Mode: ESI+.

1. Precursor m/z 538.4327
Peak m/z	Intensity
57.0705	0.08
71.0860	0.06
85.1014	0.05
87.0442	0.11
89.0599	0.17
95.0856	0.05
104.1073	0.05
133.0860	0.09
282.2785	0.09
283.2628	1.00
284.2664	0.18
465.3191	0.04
[M+NH4]+ of C28H56O8; a weak lead is CCCCCCCCCCCCCCCC(=O)OCCOCCOCCOCCOCCOCCO or something close to it. Retention 5.3 min.
Fragment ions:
m/z 57.0705 C4H9+
m/z 71.0860 C5H11+
m/z 85.1014 C6H13+
m/z 87.0442 C4H7O2+
m/z 95.0856 C7H11+
m/z 282.2785 C18H36NO+
m/z 283.2628 C18H35O2+
Chance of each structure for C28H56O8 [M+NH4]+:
CCCCCCCCCCCCCCCC(=O)OCCOCCOCCOCCOCCOCCO: 0.60
none of these: 0.40

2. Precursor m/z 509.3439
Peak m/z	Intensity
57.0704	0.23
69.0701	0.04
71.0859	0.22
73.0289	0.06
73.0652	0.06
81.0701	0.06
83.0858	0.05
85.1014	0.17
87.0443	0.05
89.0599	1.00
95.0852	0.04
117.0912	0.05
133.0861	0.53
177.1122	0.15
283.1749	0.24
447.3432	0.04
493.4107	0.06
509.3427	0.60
Best ion formula, uncertain: C27H50NaO7+. Retention 5.3 min.
Fragment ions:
m/z 57.0704 C4H9+
m/z 69.0701 C5H9+
m/z 71.0859 C5H11+
m/z 73.0289 C3H5O2+
m/z 73.0652 C4H9O+
m/z 81.0701 C6H9+
m/z 83.0858 C6H11+
m/z 85.1014 C6H13+
m/z 87.0443 C4H7O2+
m/z 95.0852 C7H11+
m/z 117.0912 C6H13O2+
m/z 283.1749 C12H27O7+
m/z 447.3432 C26H48NaO4+ (CH2O3 lost)
m/z 509.3427 C27H50NaO7+ (precursor)

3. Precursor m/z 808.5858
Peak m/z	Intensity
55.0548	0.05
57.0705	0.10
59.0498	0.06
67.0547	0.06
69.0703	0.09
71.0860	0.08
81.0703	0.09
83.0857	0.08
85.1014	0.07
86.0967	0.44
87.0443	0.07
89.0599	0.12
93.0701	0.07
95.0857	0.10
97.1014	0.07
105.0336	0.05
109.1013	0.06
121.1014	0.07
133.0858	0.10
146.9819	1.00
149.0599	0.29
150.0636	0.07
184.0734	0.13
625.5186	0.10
Likely formula C44H84NO8P ([M+Na]+, ion C44H84NNaO8P+). A better scan would help confirm this. Retention 5.3 min.
Fragment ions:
m/z 55.0548 C4H7+
m/z 57.0705 C4H9+
m/z 59.0498 C3H7O+
m/z 67.0547 C5H7+
m/z 69.0703 C5H9+
m/z 71.0860 C5H11+
m/z 81.0703 C6H9+
m/z 83.0857 C6H11+
m/z 85.1014 C6H13+
m/z 86.0967 C5H12N+
m/z 87.0443 C4H7O2+
m/z 93.0701 C7H9+
m/z 95.0857 C7H11+
m/z 97.1014 C7H13+
m/z 105.0336 C7H5O+
m/z 109.1013 C8H13+
m/z 121.1014 C9H13+
m/z 146.9819 C2H5NaO4P+
m/z 149.0599 C9H9O2+

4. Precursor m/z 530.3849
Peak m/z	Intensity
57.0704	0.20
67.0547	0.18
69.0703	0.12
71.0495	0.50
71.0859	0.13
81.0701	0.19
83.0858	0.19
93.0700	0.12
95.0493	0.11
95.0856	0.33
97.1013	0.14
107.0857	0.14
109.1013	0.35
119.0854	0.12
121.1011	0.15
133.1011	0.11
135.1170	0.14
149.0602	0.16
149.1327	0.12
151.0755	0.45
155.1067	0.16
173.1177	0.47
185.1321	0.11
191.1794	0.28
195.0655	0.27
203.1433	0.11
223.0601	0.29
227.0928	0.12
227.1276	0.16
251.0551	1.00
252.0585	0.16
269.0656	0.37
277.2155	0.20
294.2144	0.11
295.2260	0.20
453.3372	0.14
Likely formula C32H48O5 ([M+NH4]+, ion C32H52NO5+). A better scan would help confirm this. Retention 5.3 min.
Fragment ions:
m/z 57.0704 C4H9+
m/z 67.0547 C5H7+
m/z 69.0703 C5H9+
m/z 71.0495 C4H7O+
m/z 71.0859 C5H11+
m/z 81.0701 C6H9+
m/z 83.0858 C6H11+
m/z 93.0700 C7H9+
m/z 95.0493 C6H7O+
m/z 95.0856 C7H11+
m/z 97.1013 C7H13+
m/z 107.0857 C8H11+
m/z 109.1013 C8H13+
m/z 119.0854 C9H11+
m/z 121.1011 C9H13+
m/z 133.1011 C10H13+
m/z 135.1170 C10H15+
m/z 149.0602 C9H9O2+
m/z 149.1327 C11H17+
m/z 151.0755 C9H11O2+
m/z 155.1067 C9H15O2+
m/z 173.1177 C9H17O3+
m/z 185.1321 C14H17+
m/z 191.1794 C14H23+
m/z 195.0655 C10H11O4+
m/z 203.1433 C14H19O+
m/z 223.0601 C11H11O5+
m/z 227.0928 C11H15O5+
m/z 227.1276 C12H19O4+
m/z 277.2155 C18H29O2+
m/z 295.2260 C18H31O3+
m/z 453.3372 C30H45O3+ (C2H7NO2 lost)

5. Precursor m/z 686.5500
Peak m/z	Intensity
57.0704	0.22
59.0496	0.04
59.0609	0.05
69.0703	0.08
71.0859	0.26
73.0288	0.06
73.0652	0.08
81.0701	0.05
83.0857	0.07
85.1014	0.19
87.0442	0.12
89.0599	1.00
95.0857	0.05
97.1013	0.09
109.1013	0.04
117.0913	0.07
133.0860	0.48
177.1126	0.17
By mass alone: 97.1013 C7H13+, 89.0599 C4H9O2+, 87.0442 C4H7O2+, 85.1014 C6H13+, 83.0857 C6H11+, 81.0701 C6H9+, 73.0288 C3H5O2+, 71.0859 C5H11+, 69.0703 C5H9+, 59.0609 C2H7N2+, 57.0704 C4H9+. Retention 5.3 min.

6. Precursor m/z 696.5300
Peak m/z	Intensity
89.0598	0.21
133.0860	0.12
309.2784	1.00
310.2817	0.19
[M+NH4]+ of C36H70O11; a weak lead is CCCCCCCCC=CCCCCCCCC(=O)OCCOCCOCCOCCOCCOCCOCCOCCOCCO or something close to it. Likely class: Fatty Acyls. Retention 5.3 min.
Fragment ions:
m/z 89.0598 C4H9O2+
m/z 133.0860 C6H13O3+
m/z 309.2784 C20H37O2+
Chance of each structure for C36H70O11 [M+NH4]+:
CCCCCCCCC=CCCCCCCCC(=O)OCCOCCOCCOCCOCCOCCOCCOCCOCCO: 0.65
none of these: 0.35

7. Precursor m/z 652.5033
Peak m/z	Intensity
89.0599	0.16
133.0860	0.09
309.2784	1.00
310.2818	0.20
[M+NH4]+ of C34H66O10; a weak lead is CCCCCCCCC=CCCCCCCCC(=O)OCCOCCOCCOCCOCCOCCOCCOCCO or something close to it. Retention 5.3 min.
Fragment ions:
m/z 309.2784 C20H37O2+
Chance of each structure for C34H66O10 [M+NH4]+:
CCCCCCCCC=CCCCCCCCC(=O)OCCOCCOCCOCCOCCOCCOCCOCCO: 0.59
none of these: 0.41

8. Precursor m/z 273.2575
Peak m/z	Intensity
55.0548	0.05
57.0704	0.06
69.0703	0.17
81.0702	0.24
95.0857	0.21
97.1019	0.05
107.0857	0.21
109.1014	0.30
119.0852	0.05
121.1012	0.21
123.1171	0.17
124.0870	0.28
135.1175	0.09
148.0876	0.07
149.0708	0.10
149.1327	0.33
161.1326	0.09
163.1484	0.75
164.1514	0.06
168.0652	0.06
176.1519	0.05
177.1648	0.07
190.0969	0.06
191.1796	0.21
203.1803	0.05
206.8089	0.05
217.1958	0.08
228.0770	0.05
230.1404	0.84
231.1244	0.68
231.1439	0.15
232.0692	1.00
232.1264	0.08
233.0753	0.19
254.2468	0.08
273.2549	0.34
Composition C20H33+; not identified further. Retention 5.3 min.

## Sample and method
Sample origin: Homo sapiens
MS platform: Q Exactive
Material: feces
Time: day 3
Method: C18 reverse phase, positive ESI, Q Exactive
Extract: ethanol-water (9:1)
